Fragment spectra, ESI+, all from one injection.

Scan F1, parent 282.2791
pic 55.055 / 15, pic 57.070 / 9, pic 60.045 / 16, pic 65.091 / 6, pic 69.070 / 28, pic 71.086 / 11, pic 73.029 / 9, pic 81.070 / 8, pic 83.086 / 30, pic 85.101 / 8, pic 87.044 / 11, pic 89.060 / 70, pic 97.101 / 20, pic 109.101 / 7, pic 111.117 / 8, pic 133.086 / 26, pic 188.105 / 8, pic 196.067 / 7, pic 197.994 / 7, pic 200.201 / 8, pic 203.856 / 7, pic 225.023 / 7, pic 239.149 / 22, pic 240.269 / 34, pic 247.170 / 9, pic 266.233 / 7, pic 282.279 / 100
The ion is C18H36NO+. tR 340 s.
Peak assignments: 55.055: C4H7+ | 57.070: C4H9+ | 60.045: C2H6NO+ | 69.070: C5H9+ | 71.086: C5H11+ | 81.070: C6H9+ | 83.086: C6H11+ | 85.101: C6H13+ | 97.101: C7H13+ | 109.101: C8H13+ | 111.117: C8H15+ | 200.201: C12H26NO+ (loss of C6H10) | 240.269: C16H34N+ (loss of C2H2O) | 282.279: precursor
Structure candidates, most likely first: 32% N-[(2S,3R)-3-hydroxyhexadecan-2-yl]acetamide, CCCCCCCCCCCCCC(O)C(C)NC(C)=O as [M+H-H2O]+ | 4% N-[(E)-hexadec-2-enyl]acetamide, CCCCCCCCCCCCCC=CCNC(C)=O as [M+H]+ | 64% none of these

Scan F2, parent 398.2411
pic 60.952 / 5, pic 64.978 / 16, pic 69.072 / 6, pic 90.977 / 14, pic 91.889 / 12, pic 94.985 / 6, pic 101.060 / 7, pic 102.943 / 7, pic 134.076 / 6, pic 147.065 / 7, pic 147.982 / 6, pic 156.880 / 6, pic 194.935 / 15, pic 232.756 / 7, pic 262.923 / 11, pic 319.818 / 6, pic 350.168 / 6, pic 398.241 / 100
The ion is C21H33N3NaO3+. This ion alone may not settle the call. tR 342 s.

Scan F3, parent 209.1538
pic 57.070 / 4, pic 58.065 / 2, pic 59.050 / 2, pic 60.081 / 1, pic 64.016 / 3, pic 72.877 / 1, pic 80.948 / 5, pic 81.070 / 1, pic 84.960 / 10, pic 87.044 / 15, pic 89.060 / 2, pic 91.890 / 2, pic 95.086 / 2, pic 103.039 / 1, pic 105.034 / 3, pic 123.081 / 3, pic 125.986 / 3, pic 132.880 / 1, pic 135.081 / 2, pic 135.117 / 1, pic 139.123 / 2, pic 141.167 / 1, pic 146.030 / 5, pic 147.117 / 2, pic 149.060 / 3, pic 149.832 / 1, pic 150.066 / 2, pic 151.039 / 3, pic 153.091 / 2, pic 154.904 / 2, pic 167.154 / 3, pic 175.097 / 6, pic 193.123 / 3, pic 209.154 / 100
The ion is C13H21O2+. A better scan would help confirm this. tR 342 s.

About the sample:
Acquired on: Q Exactive
Study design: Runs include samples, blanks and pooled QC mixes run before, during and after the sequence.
Project: Laboratory UC Berkeley Metabolomics
Keywords: metabolomics, LC/MS
